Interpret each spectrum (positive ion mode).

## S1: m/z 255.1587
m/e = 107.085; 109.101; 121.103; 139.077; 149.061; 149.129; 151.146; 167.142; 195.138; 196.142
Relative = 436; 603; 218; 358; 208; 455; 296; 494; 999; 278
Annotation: The ion is C14H23O4+. A better scan would help confirm this. Elutes at 428 s.

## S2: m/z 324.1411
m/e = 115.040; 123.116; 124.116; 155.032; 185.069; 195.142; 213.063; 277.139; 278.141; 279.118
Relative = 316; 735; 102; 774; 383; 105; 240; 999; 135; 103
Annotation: The ion is C14H23NNaO6+. A better scan would help confirm this. Elutes at 457 s.

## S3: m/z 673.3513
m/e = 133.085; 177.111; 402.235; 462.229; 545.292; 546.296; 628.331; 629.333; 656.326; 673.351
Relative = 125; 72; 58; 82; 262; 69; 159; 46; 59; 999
assignment = -; -; -; C20H33N5NaO6+; -; -; C30H47N5NaO8+ (CH3NO lost); -; C31H47N5NaO9+ (NH3 lost); precursor
Annotation: Ion C31H50N6NaO9+, likely [M+Na]+ of C31H50N6O9; structure open. Confidence 0.75. Elutes at 413 s.

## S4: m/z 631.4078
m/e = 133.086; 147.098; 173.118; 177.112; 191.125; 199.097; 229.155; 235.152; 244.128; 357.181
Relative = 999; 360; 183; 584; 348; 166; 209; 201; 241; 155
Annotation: Unknown. Elutes at 435 s.

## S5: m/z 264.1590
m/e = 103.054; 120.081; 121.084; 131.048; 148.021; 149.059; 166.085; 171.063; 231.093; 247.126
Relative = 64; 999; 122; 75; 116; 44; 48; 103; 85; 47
assignment = C8H7+; C8H10N+; -; C9H7O+; -; C9H9O2+; C9H12NO2+ (C6H10O lost); -; -; -
Annotation: Best ion formula, uncertain: C15H22NO3+. This spectrum alone may not be enough to confirm it. Confidence 0.56. Elutes at 459 s.
Structure candidates for C15H21NO3 [M+H]+, most likely first: Phe-C6:0, CCCCCC(=O)NC(Cc1ccccc1)C(=O)O, p=0.15; 2-(4-methylpentanoylamino)-3-phenylpropanoic acid, CC(C)CCC(=O)NC(Cc1ccccc1)C(=O)O, p=0.04; not listed, p=0.81

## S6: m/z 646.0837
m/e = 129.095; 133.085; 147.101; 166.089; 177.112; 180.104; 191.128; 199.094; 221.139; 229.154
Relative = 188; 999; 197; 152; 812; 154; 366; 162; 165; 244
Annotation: Small ions: 147.101 C7H15O3+. Elutes at 435 s.

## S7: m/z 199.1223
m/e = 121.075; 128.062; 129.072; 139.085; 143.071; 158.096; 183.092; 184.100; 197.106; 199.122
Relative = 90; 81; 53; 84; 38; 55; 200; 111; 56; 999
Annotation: The ion is C13H15N2+. A better scan would help confirm this. Elutes at 427 s.

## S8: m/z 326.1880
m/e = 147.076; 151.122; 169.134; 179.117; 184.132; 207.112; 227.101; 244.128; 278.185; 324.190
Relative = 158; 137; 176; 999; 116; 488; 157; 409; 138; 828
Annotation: Precursor loses CH4S to 278.185. Small ions: 151.122 C9H15N2+. Elutes at 413 s.

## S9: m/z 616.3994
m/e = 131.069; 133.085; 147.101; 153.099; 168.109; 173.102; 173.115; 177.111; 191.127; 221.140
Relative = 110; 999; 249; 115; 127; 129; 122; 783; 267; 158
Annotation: Small ions: 173.102 C6H13N4O2+. Elutes at 415 s.

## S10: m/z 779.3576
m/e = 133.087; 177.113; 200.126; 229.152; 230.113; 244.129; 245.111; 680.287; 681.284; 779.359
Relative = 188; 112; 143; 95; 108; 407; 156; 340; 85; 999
assignment = -; -; -; C9H22N2NaO3+; -; -; -; -; -; precursor
Annotation: Best ion formula, uncertain: C37H52N6NaO11+. This ion alone may not settle the call. Confidence 0.74. Elutes at 412 s.

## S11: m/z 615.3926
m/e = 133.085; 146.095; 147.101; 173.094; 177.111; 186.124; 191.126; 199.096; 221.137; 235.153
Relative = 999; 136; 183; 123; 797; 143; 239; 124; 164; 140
assignment = C6H13O3+; -; C7H15O3+; -; C8H17O4+; -; C9H19O4+; C10H15O4+; C10H21O5+; C11H23O5+
Annotation: Best ion formula, uncertain: C29H59O13+. Confidence 0.55. Elutes at 407 s.

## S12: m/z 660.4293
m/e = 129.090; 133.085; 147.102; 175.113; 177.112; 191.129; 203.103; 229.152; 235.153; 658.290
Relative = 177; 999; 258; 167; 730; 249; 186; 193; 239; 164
assignment = C7H13O2+; C6H13O3+; C7H15O3+; -; C8H17O4+; C12H17NO+•; -; -; C11H23O5+; -
Annotation: Best ion formula, uncertain: C34H62NO11+. Confidence 0.55. Elutes at 432 s.

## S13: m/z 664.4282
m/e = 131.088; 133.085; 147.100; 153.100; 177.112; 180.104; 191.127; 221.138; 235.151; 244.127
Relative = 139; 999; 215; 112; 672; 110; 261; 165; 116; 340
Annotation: Small ions: 133.085 C6H13O3+. Often a marker: 133.085 (polyethylene glycol unit); isomers are possible. Elutes at 414 s.

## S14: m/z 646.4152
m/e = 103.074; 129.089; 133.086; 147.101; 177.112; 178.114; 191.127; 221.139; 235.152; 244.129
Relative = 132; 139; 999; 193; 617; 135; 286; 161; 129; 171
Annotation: Small ions: 147.101 C7H15O3+, 133.086 C6H13O3+. Often a marker: 133.086 (polyethylene glycol unit); isomers are possible. Elutes at 404 s.

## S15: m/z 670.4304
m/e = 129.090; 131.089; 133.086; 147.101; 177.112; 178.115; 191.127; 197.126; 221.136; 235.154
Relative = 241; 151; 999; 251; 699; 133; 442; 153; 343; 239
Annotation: Small ions: 147.101 C7H15O3+, 133.086 C6H13O3+. Often a marker: 133.086 (polyethylene glycol unit); isomers are possible. Elutes at 422 s.

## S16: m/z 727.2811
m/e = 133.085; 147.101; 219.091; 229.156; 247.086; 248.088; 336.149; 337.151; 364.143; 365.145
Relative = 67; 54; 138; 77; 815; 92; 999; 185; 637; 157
assignment = -; -; C15H11N2+; -; C16H11N2O+; -; C23H18N3+; -; C24H18N3O+; -
Annotation: Best ion formula, uncertain: C48H35N6O2+. This ion alone may not settle the call. Confidence 0.57. Elutes at 446 s.

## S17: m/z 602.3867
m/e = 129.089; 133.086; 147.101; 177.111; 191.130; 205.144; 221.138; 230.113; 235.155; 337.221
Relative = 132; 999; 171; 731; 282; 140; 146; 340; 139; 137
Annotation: Small ions: 133.086 C6H13O3+. Often a marker: 133.086 (polyethylene glycol unit); isomers are possible. Elutes at 417 s.

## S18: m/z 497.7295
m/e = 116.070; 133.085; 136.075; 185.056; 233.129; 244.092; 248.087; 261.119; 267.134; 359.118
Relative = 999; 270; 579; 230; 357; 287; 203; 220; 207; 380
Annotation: Small ions: 133.085 C6H13O3+, 116.070 C5H10NO2+. Often a marker: 133.085 (polyethylene glycol unit); isomers are possible. Elutes at 406 s.

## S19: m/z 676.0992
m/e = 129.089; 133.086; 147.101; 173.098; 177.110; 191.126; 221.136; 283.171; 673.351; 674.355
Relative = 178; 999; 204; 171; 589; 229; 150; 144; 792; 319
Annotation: Small ions: 147.101 C7H15O3+, 133.086 C6H13O3+. Often a marker: 133.086 (polyethylene glycol unit); isomers are possible. Elutes at 404 s.

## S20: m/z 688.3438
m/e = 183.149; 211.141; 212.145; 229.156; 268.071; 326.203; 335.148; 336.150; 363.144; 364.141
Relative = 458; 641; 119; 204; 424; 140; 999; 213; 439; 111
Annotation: No annotation. Elutes at 460 s.

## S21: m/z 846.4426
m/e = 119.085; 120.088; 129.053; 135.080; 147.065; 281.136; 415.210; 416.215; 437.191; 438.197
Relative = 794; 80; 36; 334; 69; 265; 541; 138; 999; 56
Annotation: Small ions: 135.080 C9H11O+, 119.085 C9H11+. Elutes at 455 s.

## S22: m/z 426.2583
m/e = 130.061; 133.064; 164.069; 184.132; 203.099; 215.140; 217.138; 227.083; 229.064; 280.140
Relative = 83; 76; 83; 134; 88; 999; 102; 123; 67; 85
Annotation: Unassigned. Elutes at 435 s.

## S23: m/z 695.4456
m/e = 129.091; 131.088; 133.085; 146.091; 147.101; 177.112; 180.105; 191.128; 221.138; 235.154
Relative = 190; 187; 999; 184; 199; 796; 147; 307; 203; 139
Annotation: Small ions: 147.101 C7H15O3+, 133.085 C6H13O3+. Often a marker: 133.085 (polyethylene glycol unit); isomers are possible. Elutes at 412 s.

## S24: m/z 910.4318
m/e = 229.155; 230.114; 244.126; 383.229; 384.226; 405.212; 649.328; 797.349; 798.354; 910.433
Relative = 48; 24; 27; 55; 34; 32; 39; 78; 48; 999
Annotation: Unassigned. Elutes at 408 s.

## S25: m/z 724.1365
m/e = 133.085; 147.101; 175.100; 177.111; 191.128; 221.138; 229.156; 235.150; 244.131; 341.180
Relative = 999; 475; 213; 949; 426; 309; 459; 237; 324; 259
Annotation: Small ions: 133.085 C6H13O3+. Often a marker: 133.085 (polyethylene glycol unit); isomers are possible. Elutes at 437 s.

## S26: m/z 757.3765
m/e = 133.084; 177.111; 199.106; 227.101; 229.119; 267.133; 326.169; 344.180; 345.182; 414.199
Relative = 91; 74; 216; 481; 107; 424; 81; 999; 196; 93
assignment = -; -; C7H13N5O2+•; C10H15N2O4+; C11H13N6+; -; C15H24N3O5+; C15H26N3O6+; -; C22H28N3O5+
Annotation: Best ion formula, uncertain: C37H53N6O11+. Confidence 0.78. Elutes at 409 s.

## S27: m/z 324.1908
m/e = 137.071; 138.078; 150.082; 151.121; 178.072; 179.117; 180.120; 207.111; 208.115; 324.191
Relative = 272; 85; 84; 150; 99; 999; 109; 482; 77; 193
assignment = C7H9N2O+; -; -; -; -; C10H15N2O+; -; C11H15N2O2+; -; precursor
Annotation: Ion C16H26N3O4+, likely [M+H]+ of C16H25N3O4; structure open. A better scan would help confirm this. Confidence 0.71. Elutes at 416 s.

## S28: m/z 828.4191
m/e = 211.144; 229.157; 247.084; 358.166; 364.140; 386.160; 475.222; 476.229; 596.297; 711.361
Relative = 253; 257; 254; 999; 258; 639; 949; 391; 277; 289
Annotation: No confident match or formula. Elutes at 443 s.

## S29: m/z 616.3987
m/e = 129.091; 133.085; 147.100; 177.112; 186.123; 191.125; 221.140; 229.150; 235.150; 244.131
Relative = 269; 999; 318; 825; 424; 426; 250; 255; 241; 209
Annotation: Unassigned. Elutes at 435 s.

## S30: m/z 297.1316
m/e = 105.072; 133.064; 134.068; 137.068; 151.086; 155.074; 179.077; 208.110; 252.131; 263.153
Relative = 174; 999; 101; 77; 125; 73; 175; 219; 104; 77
assignment = -; C9H9O+; -; -; -; -; -; -; -; -
Annotation: Ion C15H21O6+, likely [M+H]+ of C15H20O6; structure open. A better scan would help confirm this. Confidence 0.81. Elutes at 436 s.

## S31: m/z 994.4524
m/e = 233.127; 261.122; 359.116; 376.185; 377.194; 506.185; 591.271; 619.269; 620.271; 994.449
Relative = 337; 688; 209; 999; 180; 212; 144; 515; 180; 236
assignment = C13H17N2O2+; C14H17N2O3+; -; -; -; -; -; -; -; precursor
Annotation: Best ion formula, uncertain: C47H64N9O15+. Confidence 0.61. Elutes at 409 s.

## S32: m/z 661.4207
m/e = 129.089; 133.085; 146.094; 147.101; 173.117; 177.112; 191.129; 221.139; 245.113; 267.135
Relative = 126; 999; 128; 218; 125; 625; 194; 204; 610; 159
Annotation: Small ions: 173.117 C9H17O3+. Elutes at 406 s.

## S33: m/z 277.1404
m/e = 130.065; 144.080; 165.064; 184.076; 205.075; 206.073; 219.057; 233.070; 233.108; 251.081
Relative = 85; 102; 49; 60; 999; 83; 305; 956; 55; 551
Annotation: The ion is C14H22NaO4+. This ion alone may not settle the call. Much of the strong signal is not assigned to this ion. Elutes at 429 s.

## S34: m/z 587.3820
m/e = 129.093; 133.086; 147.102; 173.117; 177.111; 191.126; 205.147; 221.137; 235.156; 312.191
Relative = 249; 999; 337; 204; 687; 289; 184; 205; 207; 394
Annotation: Small ions: 173.117 C9H17O3+, 133.086 C6H13O3+. Often a marker: 133.086 (polyethylene glycol unit); isomers are possible. Elutes at 436 s.

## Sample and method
Organism: Cutibacterium acnes
Acquired on: maXis
Preparation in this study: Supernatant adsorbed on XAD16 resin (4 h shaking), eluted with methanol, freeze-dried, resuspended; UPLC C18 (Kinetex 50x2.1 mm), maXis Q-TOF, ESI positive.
Sample: strain: KPA171202; treatment: monoculture; material: culture supernatant XAD16 extract; method: C18 reversed phase, ESI positive, maXis Q-TOF; setting: anaerobic culture; medium: BHI liquid medium
Data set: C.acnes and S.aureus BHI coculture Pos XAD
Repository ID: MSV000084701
